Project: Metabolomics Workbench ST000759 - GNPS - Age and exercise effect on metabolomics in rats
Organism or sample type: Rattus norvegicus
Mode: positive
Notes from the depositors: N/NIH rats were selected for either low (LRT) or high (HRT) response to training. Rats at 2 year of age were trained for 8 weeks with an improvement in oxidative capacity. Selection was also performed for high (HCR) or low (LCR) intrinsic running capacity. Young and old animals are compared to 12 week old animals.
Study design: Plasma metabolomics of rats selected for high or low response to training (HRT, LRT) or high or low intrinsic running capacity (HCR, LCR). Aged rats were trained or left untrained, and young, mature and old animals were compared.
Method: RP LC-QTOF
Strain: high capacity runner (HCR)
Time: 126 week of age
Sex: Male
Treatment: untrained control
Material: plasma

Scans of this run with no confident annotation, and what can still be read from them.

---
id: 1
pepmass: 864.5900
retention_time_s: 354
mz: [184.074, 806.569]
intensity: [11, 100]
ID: Ion formula probably C47H88KNO8P+. This ion alone may not settle the call. Much of the strong signal is not assigned to this ion.

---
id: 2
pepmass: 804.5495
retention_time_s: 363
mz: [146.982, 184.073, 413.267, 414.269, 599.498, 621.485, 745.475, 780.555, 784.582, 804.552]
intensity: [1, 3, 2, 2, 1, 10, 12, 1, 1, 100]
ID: Ion C44H80NNaO8P+, likely [M+Na]+ of C44H80NO8P; structure open. Likely class: Glycerophospholipids. Estimated probability 0.72.
Annotated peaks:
  m/z 804.552 C44H80NNaO8P+ (precursor)
  m/z 745.475 C41H71NaO8P+
  m/z 146.982 C2H5NaO4P+

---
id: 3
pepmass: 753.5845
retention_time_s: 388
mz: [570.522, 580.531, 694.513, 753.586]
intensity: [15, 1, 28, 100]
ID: Ion C41H83N2NaO6P+, likely [M+Na]+ of C41H83N2O6P; structure open. Likely class: Sphingolipids. Estimated probability 0.86.
Annotated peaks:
  m/z 753.586 C41H83N2NaO6P+ (precursor)
  m/z 694.513 C38H74NNaO6P+

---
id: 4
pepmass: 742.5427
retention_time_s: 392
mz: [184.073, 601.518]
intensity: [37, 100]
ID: Ion formula probably C41H77NO8P+. Likely class: Glycerophospholipids. Estimated probability 0.83.
Annotated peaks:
  m/z 601.518 C39H69O4+
  m/z 184.073 C5H15NO4P+

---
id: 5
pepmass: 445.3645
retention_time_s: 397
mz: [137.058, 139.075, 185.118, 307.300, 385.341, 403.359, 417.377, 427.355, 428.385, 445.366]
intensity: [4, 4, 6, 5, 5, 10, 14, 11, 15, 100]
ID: The ion is C29H49O3+. A better scan would help confirm this.

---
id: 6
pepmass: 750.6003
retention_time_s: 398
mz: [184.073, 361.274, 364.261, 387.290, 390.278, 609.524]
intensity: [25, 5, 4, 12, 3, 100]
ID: Candidate ion formulas, none certain: C41H85NO8P+ (score 0.72, explains 100%); C48H80NO5+ (score 0.11, explains 100%). If right, neutral C41H84NO8P, [M+H]+. Under C41H85NO8P+: peaks explained: 609.524 C34H74O6P+, 387.290 C25H39O3+, 364.261 C18H39NO4P+, 361.274 C23H37O3+, 184.073 C5H15NO4P+. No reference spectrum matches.

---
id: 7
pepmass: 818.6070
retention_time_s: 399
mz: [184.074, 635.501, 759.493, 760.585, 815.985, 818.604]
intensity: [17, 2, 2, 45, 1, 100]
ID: Ion formula probably C48H85NO7P+. A better scan would help confirm this.

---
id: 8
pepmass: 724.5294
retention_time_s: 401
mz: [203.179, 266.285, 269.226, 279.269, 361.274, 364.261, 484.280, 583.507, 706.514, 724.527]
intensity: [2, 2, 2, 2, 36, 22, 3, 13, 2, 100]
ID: Tentatively the lipid PE O-36:5 (C41H74NO7P, [M+H]+). Estimated probability 0.59.
Annotated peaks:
  m/z 724.527 C41H75NO7P+ (precursor)
  m/z 706.514 C41H73NO6P+
  m/z 583.507 C39H67O3+
  m/z 484.280 C25H43NO6P+
  m/z 364.261 C18H39NO4P+
  m/z 361.274 C23H37O3+
  m/z 279.269 C19H35O+
  m/z 269.226 C20H29+
  m/z 266.285 C18H36N+
  m/z 203.179 C15H23+

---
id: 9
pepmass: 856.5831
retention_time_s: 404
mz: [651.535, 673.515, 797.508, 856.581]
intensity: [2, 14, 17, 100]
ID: Ion C48H84NNaO8P+, likely [M+Na]+ of C48H84NO8P; structure open. Likely class: Glycerophospholipids. Estimated probability 0.88.
Annotated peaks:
  m/z 856.581 C48H84NNaO8P+ (precursor)
  m/z 797.508 C45H75NaO8P+

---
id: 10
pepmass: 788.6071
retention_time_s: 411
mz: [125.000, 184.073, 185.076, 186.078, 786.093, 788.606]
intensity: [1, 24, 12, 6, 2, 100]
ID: The ion is C44H85NO8P+. Likely class: Glycerophospholipids. The selected precursor is its M+2 isotope peak. Estimated probability 0.98.

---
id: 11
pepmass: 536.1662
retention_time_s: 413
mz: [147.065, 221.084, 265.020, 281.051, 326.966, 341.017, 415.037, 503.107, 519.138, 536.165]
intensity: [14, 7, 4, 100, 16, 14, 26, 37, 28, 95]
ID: Likely siloxane background ion. Estimated probability 0.95.

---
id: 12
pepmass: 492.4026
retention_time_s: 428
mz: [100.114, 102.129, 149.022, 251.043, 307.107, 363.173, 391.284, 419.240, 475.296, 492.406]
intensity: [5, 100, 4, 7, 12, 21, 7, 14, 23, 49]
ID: By mass alone: 102.129 C6H16N+. Candidate ion formulas, none certain: C30H54NO4+ (score 0.09, explains 30%). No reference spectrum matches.

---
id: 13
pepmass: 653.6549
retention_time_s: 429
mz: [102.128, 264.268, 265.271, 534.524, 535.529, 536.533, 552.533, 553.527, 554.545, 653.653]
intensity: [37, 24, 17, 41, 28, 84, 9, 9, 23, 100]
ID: By mass alone: 102.128 C6H16N+. Candidate ion formulas, none certain: C41H85N2O3+ (score 0.14, explains 37%). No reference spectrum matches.

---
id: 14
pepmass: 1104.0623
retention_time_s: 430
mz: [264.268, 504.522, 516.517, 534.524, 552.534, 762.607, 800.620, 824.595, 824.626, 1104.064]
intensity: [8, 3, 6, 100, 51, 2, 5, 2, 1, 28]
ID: Ion formula probably C70H139N2O6+. Much of the strong signal is not assigned to this ion.

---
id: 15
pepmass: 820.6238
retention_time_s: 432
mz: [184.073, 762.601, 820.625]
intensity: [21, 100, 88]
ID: Ion formula probably C48H87NO7P+. A better scan would help confirm this.
